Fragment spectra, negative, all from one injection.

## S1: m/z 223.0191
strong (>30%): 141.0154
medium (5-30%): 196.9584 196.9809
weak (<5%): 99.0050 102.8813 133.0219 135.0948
Candidate ion formulas, none certain: C5H7N2O8- (score 0.13, explains 45%). Retention time: 7.2 min. Energy setting: 30.

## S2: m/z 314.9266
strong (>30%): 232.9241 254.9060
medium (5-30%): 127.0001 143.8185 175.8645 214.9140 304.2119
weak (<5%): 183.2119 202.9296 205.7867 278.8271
Likely inorganic or metal-containing ion. (p = 0.80). Retention time: 7.8 min. Energy setting: 30.

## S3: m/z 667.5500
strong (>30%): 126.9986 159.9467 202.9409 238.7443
Ion formula probably C40H75O7-. Some main peaks are unassigned, so the spectrum may be mixed. Retention time: 7.3 min. Energy setting: 30.

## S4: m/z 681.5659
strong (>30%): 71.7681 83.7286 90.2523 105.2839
Ion formula probably C41H77O7-. This scan alone may not settle the call. Some main peaks are unassigned, so the spectrum may be mixed. Retention time: 7.6 min. Energy setting: 30.

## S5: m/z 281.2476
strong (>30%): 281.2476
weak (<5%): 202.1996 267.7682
Ion formula probably C18H33O2-. This scan alone may not settle the call. Retention time: 6.3 min. Energy setting: 30.

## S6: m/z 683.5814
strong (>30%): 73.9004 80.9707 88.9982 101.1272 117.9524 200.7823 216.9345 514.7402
Ion formula probably C41H79O7-. Some main peaks are unassigned, so the spectrum may be mixed. Retention time: 8.2 min. Energy setting: 30.

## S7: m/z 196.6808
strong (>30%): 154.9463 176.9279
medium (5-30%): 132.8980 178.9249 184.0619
Likely inorganic or metal-containing ion. (p = 0.65). Retention time: 6.6 min. Energy setting: 30.

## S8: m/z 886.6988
strong (>30%): 71.0123 89.0230 [C3H5O3-] 101.0232 [C4H5O3-] 646.6128 [C42H80NO3-] 826.6779
medium (5-30%): 113.0230 [C5H5O3-] 119.0338 [C4H7O4-] 158.9545 251.1366 304.2019 [C19H28O3-•] 304.2395 664.6334
Ion formula C50H96NO11-; adduct and structure open. (p = 0.99). Retention time: 7.5 min. Energy setting: 30.

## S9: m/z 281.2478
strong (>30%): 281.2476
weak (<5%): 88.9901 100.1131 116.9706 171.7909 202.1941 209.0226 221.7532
Ion formula probably C18H33O2-. Retention time: 7.6 min. Energy setting: 30.

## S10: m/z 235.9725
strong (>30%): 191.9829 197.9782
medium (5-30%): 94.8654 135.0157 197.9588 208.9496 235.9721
Likely inorganic or metal-containing ion. (p = 0.65). Retention time: 8.3 min. Energy setting: 30.

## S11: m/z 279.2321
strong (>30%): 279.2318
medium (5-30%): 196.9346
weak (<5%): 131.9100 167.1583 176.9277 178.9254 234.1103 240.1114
Likely inorganic or metal-containing ion. (p = 0.80). Retention time: 6.5 min. Energy setting: 30.

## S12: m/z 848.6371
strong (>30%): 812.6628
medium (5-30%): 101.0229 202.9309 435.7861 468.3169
Ion formula probably C46H91NO10P-. Some main peaks are unassigned, so the spectrum may be mixed. Retention time: 7.2 min. Energy setting: 30.

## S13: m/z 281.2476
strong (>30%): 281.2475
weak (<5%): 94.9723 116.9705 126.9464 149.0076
Ion formula probably C18H33O2-. Retention time: 7.1 min. Energy setting: 30.

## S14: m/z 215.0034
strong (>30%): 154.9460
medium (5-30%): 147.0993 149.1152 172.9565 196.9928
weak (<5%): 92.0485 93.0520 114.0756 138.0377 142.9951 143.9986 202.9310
Candidate ion formulas, none certain: C10H9Cl2O- (score 0.48, explains 46%); C8H8ClN2OS- (score 0.44, explains 50%). The spectrum may be mixed. Retention time: 7.5 min. Energy setting: 30.

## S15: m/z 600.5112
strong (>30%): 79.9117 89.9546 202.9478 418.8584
Likely inorganic or metal-containing ion. (p = 0.65). Retention time: 6.4 min. Energy setting: 30.

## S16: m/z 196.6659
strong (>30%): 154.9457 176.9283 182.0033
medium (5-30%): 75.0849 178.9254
Likely inorganic or metal-containing ion. (p = 0.65). Retention time: 6.8 min. Energy setting: 30.

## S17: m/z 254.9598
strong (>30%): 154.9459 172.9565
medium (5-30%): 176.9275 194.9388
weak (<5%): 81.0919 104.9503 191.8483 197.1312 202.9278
Likely inorganic or metal-containing ion. (p = 0.80) The spectrum may be mixed. Retention time: 7.7 min. Energy setting: 30.

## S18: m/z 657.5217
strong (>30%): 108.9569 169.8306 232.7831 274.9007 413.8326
Likely inorganic or metal-containing ion. (p = 0.65). Retention time: 7.7 min. Energy setting: 30.

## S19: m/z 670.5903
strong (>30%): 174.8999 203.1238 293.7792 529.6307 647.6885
Likely inorganic or metal-containing ion. (p = 0.65). Retention time: 8.0 min. Energy setting: 30.

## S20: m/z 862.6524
strong (>30%): 826.6719 [C48H92NO9- (loss of HCl)] 862.6512 [C48H93ClNO9- (precursor)]
medium (5-30%): 71.0125 [C3H3O2-] 89.0229 [C3H5O3-] 101.0230 [C4H5O3-] 113.0229 [C5H5O3-] 277.8196 646.6098 [C42H80NO3-] 673.3772
Probably HexCer 42:1;O3, C48H93NO9, as [M+Cl]-. This scan alone may not settle the call. (p = 0.70). Retention time: 7.5 min. Energy setting: 30.

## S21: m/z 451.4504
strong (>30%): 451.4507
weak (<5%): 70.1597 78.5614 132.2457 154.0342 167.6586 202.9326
Ion formula probably C30H59O2-. This scan alone may not settle the call. Retention time: 7.5 min. Energy setting: 30.

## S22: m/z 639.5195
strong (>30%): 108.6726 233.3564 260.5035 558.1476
Ion formula probably C38H71O7-. This scan alone may not settle the call. Some main peaks are unassigned, so the spectrum may be mixed. Retention time: 7.0 min. Energy setting: 30.

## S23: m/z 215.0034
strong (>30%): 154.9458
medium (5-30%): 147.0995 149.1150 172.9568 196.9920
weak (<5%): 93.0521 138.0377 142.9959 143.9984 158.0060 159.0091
Candidate ion formulas, none certain: C8H8ClN2OS- (score 0.36, explains 44%); C10H9Cl2O- (score 0.24, explains 33%); C9H9ClO2P- (score 0.08, explains 38%). The spectrum may be mixed. Retention time: 7.8 min. Energy setting: 30.

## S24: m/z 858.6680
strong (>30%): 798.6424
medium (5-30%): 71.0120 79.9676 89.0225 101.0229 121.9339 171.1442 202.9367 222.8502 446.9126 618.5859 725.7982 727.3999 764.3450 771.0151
Lipid HexCer 40:1;O3 (C46H89NO9, [M+CH3COO]-); chains and positions are not fixed. Some main peaks are unassigned, so the spectrum may be mixed. Retention time: 6.9 min. Energy setting: 30.

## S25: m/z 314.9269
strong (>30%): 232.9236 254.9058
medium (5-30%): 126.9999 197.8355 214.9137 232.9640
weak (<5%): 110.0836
Likely inorganic or metal-containing ion. (p = 0.80). Retention time: 8.4 min. Energy setting: 30.

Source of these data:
Instrument: Thermo Q Exactive Plus Orbitrap
Study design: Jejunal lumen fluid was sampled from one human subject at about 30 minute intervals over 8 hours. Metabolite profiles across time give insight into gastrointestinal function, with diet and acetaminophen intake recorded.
Run type: pooled QC
Method: CSH, negative mode
Sample: material: Jejunum
Project: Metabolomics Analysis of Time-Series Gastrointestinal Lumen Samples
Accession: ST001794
